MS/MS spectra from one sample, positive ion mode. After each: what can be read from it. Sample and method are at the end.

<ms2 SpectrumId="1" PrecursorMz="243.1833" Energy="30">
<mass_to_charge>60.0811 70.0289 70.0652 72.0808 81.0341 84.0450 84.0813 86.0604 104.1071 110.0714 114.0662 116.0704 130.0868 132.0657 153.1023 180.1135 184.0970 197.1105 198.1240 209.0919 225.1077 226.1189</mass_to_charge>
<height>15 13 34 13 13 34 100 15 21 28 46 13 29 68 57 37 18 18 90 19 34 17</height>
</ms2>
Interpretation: Low-mass fragments fit 153.1023 C8H13N2O+, 130.0868 C6H12NO2+, 116.0704 C5H10NO2+, 114.0662 C4H8N3O+, 110.0714 C5H8N3+, 104.1071 C5H14NO+, 86.0604 C4H8NO+, 84.0813 C5H10N+, 84.0450 C4H6NO+, 72.0808 C4H10N+, 70.0652 C4H8N+, 70.0289 C3H4NO+, 60.0811 C3H10N+. Possible markers: 110.0714 (histidine immonium), 104.1071 (choline), 84.0813 (lysine or pipecolate immonium). Formula: undetermined. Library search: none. RT 64 s.

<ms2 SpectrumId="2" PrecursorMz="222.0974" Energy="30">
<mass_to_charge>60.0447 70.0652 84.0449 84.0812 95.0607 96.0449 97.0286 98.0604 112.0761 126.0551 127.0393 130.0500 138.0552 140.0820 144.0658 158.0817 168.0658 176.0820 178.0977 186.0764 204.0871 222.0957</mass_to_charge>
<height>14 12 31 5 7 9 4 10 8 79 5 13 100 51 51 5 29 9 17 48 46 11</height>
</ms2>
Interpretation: Likely N-acetylglucosamine, CC(=O)NC1C(O)OC(CO)C(O)C1O or a close isomer (C8H15NO6, [M+H]+). Estimated probability 0.73. RT 66 s.
Peaks: 60.0447 C2H6NO+; 70.0652 C4H8N+; 84.0449 C4H6NO+; 84.0812 C5H10N+; 96.0449 C5H6NO+; 97.0286 C5H5O2+; 98.0604 C5H8NO+; 112.0761 C6H10NO+; 126.0551 C6H8NO2+; 127.0393 C6H7O3+; 130.0500 C5H8NO3+; 138.0552 C7H8NO2+; 144.0658 C6H10NO3+; 158.0817 C7H12NO3+; 168.0658 C8H10NO3+; 186.0764 C8H12NO4+; 204.0871 C8H14NO5+; 222.0957 C8H16NO6+ (precursor)

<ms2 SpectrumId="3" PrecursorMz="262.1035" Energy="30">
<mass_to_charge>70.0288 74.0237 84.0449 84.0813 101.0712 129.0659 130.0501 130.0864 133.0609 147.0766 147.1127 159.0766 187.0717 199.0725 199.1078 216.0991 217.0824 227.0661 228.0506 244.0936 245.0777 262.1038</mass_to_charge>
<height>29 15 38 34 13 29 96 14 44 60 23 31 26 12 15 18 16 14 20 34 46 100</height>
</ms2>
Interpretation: [M+H]+ of C9H15N3O6; a weak lead is NC(=O)CCC(NC(=O)CC(N)C(=O)O)C(=O)O or something close to it. Estimated probability 0.50. RT 65 s.
Chance of each structure for C9H15N3O6 [M+H]+: NC(=O)CCC(NC(=O)CC(N)C(=O)O)C(=O)O, p=0.27; aspartylglutamine, NC(=O)CCC(NC(=O)C(N)CC(=O)O)C(=O)O, p=0.12; gamma-Glutamylasparagine, NC(=O)CC(NC(=O)CCC(N)C(=O)O)C(=O)O, p=0.06; other, p=0.55
Peaks: 70.0288 C3H4NO+; 74.0237 C2H4NO2+; 84.0449 C4H6NO+; 84.0813 C5H10N+; 101.0712 C4H9N2O+; 129.0659 C5H9N2O2+; 130.0501 C5H8NO3+; 130.0864 C6H12NO2+; 133.0609 C4H9N2O3+; 147.0766 C5H11N2O3+; 147.1127 C6H15N2O2+; 159.0766 C6H11N2O3+; 187.0717 C7H11N2O4+; 199.0725 C8H11N2O4+; 216.0991 C8H14N3O4+; 217.0824 C8H13N2O5+; 227.0661 C9H11N2O5+; 244.0936 C9H14N3O5+; 245.0777 C9H13N2O6+; 262.1038 C9H16N3O6+ (precursor)

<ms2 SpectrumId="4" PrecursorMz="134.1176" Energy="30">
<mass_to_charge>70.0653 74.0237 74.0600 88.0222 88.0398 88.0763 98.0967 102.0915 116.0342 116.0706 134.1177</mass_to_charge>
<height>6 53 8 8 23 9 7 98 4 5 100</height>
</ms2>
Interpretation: Tentative composition C6H16NO2+. Estimated probability 0.74. RT 66 s.
Peaks: 70.0653 C4H8N+; 74.0600 C3H8NO+; 88.0763 C4H10NO+; 98.0967 C6H12N+; 102.0915 C5H12NO+; 134.1177 C6H16NO2+ (precursor)

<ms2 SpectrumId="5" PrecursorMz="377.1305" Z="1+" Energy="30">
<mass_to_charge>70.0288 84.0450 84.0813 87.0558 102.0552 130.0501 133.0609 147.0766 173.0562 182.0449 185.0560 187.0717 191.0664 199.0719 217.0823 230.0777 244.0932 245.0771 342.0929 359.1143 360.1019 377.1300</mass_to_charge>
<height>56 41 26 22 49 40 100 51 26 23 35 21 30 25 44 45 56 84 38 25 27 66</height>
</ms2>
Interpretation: Likely formula C13H20N4O9 ([M+H]+, ion C13H21N4O9+). Estimated probability 0.79. RT 66 s.
Chance of each structure for C13H20N4O9 [M+H]+: Asp-Glu-Asn, NC(=O)CC(NC(=O)C(CCC(=O)O)NC(=O)C(N)CC(=O)O)C(=O)O, p=0.30; Glu-Asp-Asn, NC(=O)CC(NC(=O)C(CC(=O)O)NC(=O)C(N)CCC(=O)O)C(=O)O, p=0.13; Asp-Gln-Asp, NC(=O)CCC(NC(=O)C(N)CC(=O)O)C(=O)NC(CC(=O)O)C(=O)O, p=0.08; other, p=0.49
Peaks: 70.0288 C3H4NO+; 84.0450 C4H6NO+; 84.0813 C5H10N+; 87.0558 C3H7N2O+; 102.0552 C4H8NO2+; 130.0501 C5H8NO3+; 133.0609 C4H9N2O3+; 147.0766 C5H11N2O3+; 173.0562 C6H9N2O4+; 182.0449 C8H8NO4+; 185.0560 C7H9N2O4+; 187.0717 C7H11N2O4+; 191.0664 C6H11N2O5+; 199.0719 C8H11N2O4+; 217.0823 C8H13N2O5+; 230.0777 C8H12N3O5+; 244.0932 C9H14N3O5+; 245.0771 C9H13N2O6+; 342.0929 C13H16N3O8+; 377.1300 C13H21N4O9+ (precursor)

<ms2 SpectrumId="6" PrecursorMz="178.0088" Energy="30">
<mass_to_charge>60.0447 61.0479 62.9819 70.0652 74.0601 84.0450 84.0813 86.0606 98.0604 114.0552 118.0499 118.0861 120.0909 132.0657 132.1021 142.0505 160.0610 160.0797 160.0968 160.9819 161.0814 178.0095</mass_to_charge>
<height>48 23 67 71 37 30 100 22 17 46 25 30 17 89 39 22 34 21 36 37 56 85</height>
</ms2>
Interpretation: Precursor loses NH3 to 160.9819. Formula: undetermined. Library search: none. The spectrum may be mixed. RT 63 s.

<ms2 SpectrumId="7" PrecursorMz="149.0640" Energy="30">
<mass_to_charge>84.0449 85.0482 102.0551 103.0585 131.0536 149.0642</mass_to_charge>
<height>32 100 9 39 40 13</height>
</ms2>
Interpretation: Composition C5H10NO4+; not identified further. What was isolated is the M+1 isotope of that ion. RT 65 s.

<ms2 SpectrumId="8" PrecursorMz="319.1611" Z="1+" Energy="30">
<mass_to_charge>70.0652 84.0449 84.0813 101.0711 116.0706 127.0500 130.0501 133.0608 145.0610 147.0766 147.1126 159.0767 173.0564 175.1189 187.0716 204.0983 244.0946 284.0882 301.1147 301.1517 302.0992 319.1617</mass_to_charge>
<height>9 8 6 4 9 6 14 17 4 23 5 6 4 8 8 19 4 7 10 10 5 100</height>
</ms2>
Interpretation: Likely formula C12H22N4O6 ([M+H]+, ion C12H23N4O6+). This scan alone may not settle the call. Estimated probability 0.72. The spectrum may be mixed. RT 63 s.
Chance of each structure for C12H22N4O6 [M+H]+: Imidazolone A, NC(CCCN=C1NC(=O)C(CC(O)C(O)CO)N1)C(=O)O, p=0.16; NC1=NC(CC(O)C(O)CO)C(=O)N1CCCC(N)C(=O)O, p=0.03; other, p=0.81
Peaks: 70.0652 C4H8N+; 84.0449 C4H6NO+; 84.0813 C5H10N+; 101.0711 C4H9N2O+; 116.0706 C5H10NO2+; 127.0500 C5H7N2O2+; 130.0501 C5H8NO3+; 133.0608 C4H9N2O3+; 145.0610 C5H9N2O3+; 147.0766 C5H11N2O3+; 147.1126 C6H15N2O2+; 159.0767 C6H11N2O3+; 173.0564 C6H9N2O4+; 175.1189 C6H15N4O2+; 187.0716 C7H11N2O4+; 204.0983 C7H14N3O4+; 301.1517 C12H21N4O5+; 319.1617 C12H23N4O6+ (precursor)

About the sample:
Instrument: Thermo Q Exactive Orbitrap
Preparation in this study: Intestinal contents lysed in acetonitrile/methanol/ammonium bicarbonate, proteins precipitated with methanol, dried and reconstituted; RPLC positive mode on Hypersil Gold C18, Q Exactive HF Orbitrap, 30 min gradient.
Run type: pooled QC
Sample: chromatography: Reversed phase; Thermo Hypersil GOLD aQ (100 x 2.1mm,1.9um); material: Feces
Title: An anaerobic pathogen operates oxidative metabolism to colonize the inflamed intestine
